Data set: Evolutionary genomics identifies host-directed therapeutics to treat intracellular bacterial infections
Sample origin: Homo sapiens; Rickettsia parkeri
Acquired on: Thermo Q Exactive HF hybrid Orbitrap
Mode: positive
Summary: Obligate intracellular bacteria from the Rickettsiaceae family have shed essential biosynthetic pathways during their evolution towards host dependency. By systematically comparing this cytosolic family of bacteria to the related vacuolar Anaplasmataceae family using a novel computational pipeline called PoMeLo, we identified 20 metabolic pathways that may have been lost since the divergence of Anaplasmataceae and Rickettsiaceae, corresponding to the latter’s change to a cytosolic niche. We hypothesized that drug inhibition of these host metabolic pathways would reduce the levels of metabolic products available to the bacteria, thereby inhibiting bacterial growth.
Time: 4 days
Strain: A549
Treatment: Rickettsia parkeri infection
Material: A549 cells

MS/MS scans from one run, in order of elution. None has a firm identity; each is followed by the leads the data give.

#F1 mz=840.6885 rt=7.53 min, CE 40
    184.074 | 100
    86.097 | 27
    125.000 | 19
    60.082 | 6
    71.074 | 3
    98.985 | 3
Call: Small ions: 86.097 C5H12N+, 60.082 C3H10N+. No formula scored well. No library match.

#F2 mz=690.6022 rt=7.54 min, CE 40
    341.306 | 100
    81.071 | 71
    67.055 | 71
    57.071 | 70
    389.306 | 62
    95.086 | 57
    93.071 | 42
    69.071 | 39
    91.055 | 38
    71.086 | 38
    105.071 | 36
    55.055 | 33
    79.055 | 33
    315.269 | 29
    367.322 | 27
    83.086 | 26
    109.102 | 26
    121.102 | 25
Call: The ion is C43H80NO5+. Estimated probability 1.00.
Peaks: 55.055: C4H7+; 57.071: C4H9+; 67.055: C5H7+; 69.071: C5H9+; 71.086: C5H11+; 79.055: C6H7+; 81.071: C6H9+; 83.086: C6H11+; 91.055: C7H7+; 93.071: C7H9+; 95.086: C7H11+; 105.071: C8H9+; 109.102: C8H13+; 121.102: C9H13+; 315.269: C22H35O+; 367.322: C23H43O3+

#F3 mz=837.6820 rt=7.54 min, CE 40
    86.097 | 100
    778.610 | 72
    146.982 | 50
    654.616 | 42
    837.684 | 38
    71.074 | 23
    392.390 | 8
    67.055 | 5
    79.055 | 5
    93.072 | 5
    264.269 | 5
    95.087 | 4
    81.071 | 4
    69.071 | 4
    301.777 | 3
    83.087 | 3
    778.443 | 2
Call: Likely formula C47H95N2O6P ([M+Na]+, ion C47H95N2NaO6P+). Estimated probability 0.84.
Peaks: 67.055: C5H7+; 79.055: C6H7+; 81.071: C6H9+; 86.097: C5H12N+; 95.087: C7H11+; 264.269: C16H35NNa+; 392.390: C24H51NNaO+; 837.684: C47H95N2NaO6P+ precursor

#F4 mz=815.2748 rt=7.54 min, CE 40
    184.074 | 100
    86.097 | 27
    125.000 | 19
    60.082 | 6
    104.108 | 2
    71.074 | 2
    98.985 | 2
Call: Small ions: 86.097 C5H12N+, 60.082 C3H10N+. No formula scored well. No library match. The spectrum may be mixed.

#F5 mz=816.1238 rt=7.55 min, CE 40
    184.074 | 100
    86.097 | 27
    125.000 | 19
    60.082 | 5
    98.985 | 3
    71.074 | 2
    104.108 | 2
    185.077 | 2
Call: Small ions: 86.097 C5H12N+, 60.082 C3H10N+. No formula scored well. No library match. The spectrum may be mixed.

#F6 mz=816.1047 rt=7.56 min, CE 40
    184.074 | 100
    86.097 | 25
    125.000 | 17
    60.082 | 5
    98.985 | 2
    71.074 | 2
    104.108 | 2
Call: Small ions: 86.097 C5H12N+, 60.082 C3H10N+. No formula scored well. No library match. The spectrum may be mixed.

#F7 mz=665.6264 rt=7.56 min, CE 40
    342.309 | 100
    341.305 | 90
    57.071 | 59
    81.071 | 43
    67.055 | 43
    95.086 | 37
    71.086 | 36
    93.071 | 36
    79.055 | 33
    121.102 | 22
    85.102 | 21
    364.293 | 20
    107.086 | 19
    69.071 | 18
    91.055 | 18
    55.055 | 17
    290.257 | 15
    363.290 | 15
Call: The ion is C42H82NO4+. The selected precursor is its M+1 isotope peak. Estimated probability 0.97. The spectrum may be mixed.

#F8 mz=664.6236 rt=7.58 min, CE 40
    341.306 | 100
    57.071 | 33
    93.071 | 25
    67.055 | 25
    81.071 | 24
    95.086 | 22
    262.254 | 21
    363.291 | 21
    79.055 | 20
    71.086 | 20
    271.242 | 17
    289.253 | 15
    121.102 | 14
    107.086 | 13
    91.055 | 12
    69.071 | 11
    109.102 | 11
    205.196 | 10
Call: The ion is C42H82NO4+. A better scan would help confirm this. Estimated probability 0.97. The spectrum may be mixed.
Peaks: 57.071: C4H9+; 67.055: C5H7+; 69.071: C5H9+; 71.086: C5H11+; 79.055: C6H7+; 81.071: C6H9+; 91.055: C7H7+; 93.071: C7H9+; 95.086: C7H11+; 107.086: C8H11+; 109.102: C8H13+; 121.102: C9H13+; 205.196: C15H25+; 363.291: C23H39O3+

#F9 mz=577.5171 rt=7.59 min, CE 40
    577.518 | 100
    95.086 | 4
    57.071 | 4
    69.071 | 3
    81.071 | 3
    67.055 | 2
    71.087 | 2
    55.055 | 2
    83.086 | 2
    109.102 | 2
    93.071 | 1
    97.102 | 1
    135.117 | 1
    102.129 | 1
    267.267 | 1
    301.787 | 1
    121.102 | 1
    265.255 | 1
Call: Small ions: 135.117 C10H15+, 121.102 C9H13+, 109.102 C8H13+, 102.129 C6H16N+, 97.102 C7H13+, 95.086 C7H11+, 93.071 C7H9+, 83.086 C6H11+, 81.071 C6H9+, 71.087 C5H11+, 69.071 C5H9+. No formula scored well. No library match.

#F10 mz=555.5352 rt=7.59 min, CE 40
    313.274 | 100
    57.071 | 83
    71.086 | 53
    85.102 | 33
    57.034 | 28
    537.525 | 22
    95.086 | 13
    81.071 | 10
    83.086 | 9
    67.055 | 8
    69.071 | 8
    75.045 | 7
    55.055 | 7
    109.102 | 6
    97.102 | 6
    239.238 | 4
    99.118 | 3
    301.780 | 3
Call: The ion is C35H71O4+. Estimated probability 1.00.
Peaks: 55.055: C4H7+; 57.034: C3H5O+; 57.071: C4H9+; 67.055: C5H7+; 69.071: C5H9+; 71.086: C5H11+; 75.045: C3H7O2+; 81.071: C6H9+; 83.086: C6H11+; 85.102: C6H13+; 95.086: C7H11+; 97.102: C7H13+; 109.102: C8H13+; 239.238: C16H31O+

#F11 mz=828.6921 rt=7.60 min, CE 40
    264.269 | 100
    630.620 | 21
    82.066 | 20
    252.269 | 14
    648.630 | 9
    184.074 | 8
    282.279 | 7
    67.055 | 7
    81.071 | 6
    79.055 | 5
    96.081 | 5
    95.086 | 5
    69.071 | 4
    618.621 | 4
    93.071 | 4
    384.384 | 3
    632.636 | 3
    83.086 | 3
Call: The ion is C48H94NO9+.

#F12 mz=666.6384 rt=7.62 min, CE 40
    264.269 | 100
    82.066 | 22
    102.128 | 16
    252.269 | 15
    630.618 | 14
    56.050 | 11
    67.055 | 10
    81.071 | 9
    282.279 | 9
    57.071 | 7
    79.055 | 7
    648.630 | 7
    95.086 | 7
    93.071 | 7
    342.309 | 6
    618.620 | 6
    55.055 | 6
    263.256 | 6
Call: The ion is C42H84NO4+.

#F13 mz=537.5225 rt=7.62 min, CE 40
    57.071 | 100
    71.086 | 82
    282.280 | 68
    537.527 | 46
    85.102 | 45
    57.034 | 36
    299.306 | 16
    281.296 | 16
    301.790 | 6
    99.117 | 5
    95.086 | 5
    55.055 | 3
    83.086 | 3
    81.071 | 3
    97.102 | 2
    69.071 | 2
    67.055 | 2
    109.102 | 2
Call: Tentative composition C35H69O3+. Estimated probability 0.60.
Peaks: 57.034: C3H5O+; 57.071: C4H9+; 71.086: C5H11+; 85.102: C6H13+; 95.086: C7H11+; 99.117: C7H15+; 537.527: C35H69O3+ precursor

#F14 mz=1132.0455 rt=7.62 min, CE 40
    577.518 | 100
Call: The ion is C70H140NaO8+. This ion alone may not settle the call. Much of the strong signal is not assigned to this ion.

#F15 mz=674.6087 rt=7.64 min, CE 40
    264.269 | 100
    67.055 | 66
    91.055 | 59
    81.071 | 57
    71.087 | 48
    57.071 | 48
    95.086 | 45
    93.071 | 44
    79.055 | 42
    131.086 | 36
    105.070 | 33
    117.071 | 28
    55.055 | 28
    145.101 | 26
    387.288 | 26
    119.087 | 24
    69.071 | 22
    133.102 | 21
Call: Small ions: 133.102 C10H13+, 131.086 C10H11+, 119.087 C9H11+, 117.071 C9H9+, 105.070 C8H9+, 95.086 C7H11+, 93.071 C7H9+, 91.055 C7H7+, 81.071 C6H9+, 79.055 C6H7+, 71.087 C5H11+, 69.071 C5H9+, 67.055 C5H7+. No formula scored well. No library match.

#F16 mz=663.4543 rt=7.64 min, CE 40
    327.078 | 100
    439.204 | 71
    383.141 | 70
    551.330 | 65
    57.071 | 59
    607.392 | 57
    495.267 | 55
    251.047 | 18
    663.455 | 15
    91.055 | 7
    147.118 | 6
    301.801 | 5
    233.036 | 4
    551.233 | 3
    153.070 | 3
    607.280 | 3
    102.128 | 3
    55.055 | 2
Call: Tentative composition C42H64O4P+. The call may need more than this one scan.

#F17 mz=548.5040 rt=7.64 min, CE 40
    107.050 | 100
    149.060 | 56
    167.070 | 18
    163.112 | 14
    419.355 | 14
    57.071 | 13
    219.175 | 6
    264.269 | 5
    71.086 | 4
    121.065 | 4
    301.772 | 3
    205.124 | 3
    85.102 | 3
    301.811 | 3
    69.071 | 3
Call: Likely Irganox 1076, CCCCCCCCCCCCCCCCCCOC(=O)CCc1cc(C(C)(C)C)c(O)c(C(C)(C)C)c1 or a close isomer (C35H62O3, [M+NH4]+). Likely class: Fatty Acyls. Estimated probability 0.82.
Peaks: 57.071: C4H9+; 71.086: C5H11+; 107.050: C7H7O+; 149.060: C9H9O2+; 163.112: C11H15O+; 167.070: C9H11O3+; 219.175: C15H23O+; 419.355: C27H47O3+
Ranked candidates for C35H62O3 [M+NH4]+: Irganox 1076, CCCCCCCCCCCCCCCCCCOC(=O)CCc1cc(C(C)(C)C)c(O)c(C(C)(C)C)c1 (82%); something else (18%)

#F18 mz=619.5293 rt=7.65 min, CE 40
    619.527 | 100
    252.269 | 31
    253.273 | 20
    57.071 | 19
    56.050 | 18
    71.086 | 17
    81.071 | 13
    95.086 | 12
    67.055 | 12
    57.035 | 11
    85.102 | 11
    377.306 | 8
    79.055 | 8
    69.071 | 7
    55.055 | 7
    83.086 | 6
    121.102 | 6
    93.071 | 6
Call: Small ions: 121.102 C9H13+, 95.086 C7H11+, 93.071 C7H9+, 85.102 C6H13+, 83.086 C6H11+, 81.071 C6H9+, 79.055 C6H7+, 71.086 C5H11+, 69.071 C5H9+, 67.055 C5H7+, 56.050 C3H6N+. No formula scored well. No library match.

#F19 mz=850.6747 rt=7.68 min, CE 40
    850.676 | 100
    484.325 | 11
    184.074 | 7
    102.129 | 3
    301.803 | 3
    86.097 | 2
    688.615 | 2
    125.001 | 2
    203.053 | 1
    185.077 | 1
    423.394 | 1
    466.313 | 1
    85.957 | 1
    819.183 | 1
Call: Small ions: 102.129 C6H16N+, 86.097 C5H12N+. No formula scored well. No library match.

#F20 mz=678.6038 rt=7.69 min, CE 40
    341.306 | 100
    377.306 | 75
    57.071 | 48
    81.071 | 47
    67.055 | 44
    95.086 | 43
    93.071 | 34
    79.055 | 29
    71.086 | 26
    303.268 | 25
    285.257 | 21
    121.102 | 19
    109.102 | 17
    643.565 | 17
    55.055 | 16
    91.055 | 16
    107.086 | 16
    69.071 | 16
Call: The ion is C42H80NO5+. Estimated probability 0.92.
Peaks: 55.055: C4H7+; 57.071: C4H9+; 67.055: C5H7+; 69.071: C5H9+; 71.086: C5H11+; 79.055: C6H7+; 81.071: C6H9+; 91.055: C7H7+; 93.071: C7H9+; 95.086: C7H11+; 107.086: C8H11+; 109.102: C8H13+; 121.102: C9H13+

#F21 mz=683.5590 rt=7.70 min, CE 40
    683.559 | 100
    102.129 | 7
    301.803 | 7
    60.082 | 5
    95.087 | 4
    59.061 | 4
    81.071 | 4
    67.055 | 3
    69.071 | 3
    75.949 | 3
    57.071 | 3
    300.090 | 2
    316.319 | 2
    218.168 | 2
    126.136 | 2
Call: Tentative composition C42H76NaO5+. This ion alone may not settle the call.

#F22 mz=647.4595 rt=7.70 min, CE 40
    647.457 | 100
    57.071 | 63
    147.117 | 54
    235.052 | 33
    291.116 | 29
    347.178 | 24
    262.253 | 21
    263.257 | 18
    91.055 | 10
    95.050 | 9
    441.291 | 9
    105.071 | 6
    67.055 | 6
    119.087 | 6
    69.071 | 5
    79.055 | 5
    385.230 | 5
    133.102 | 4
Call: Small ions: 133.102 C10H13+, 119.087 C9H11+, 105.071 C8H9+, 95.050 C6H7O+, 91.055 C7H7+, 79.055 C6H7+, 67.055 C5H7+, 57.071 C4H9+. No formula scored well. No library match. The spectrum may be mixed.

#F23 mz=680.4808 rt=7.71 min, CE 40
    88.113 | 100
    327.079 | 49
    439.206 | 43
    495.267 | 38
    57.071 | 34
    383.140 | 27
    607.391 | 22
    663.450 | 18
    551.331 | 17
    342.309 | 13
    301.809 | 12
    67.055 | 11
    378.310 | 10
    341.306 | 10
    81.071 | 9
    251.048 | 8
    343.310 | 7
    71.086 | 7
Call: Tentative composition C42H67NO4P+. Estimated probability 0.55.
Peaks: 57.071: C4H9+; 67.055: C5H7+; 71.086: C5H11+; 81.071: C6H9+; 251.048: C12H12O4P+; 439.206: C26H32O4P+; 551.331: C34H48O4P+

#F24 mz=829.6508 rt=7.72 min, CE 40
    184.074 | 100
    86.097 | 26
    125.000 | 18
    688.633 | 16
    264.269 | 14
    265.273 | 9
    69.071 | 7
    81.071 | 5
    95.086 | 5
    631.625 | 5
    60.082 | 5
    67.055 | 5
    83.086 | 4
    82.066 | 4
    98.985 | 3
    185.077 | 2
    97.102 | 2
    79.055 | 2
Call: The ion is C47H91NO8P+. The selected precursor is its M+1 isotope peak. Estimated probability 0.97. The spectrum may be mixed.

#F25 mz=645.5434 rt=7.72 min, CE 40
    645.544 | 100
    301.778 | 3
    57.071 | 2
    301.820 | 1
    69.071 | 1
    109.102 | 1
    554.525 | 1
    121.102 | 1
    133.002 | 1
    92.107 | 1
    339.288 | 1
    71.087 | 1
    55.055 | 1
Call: The ion is C39H74NaO5+. This ion alone may not settle the call.
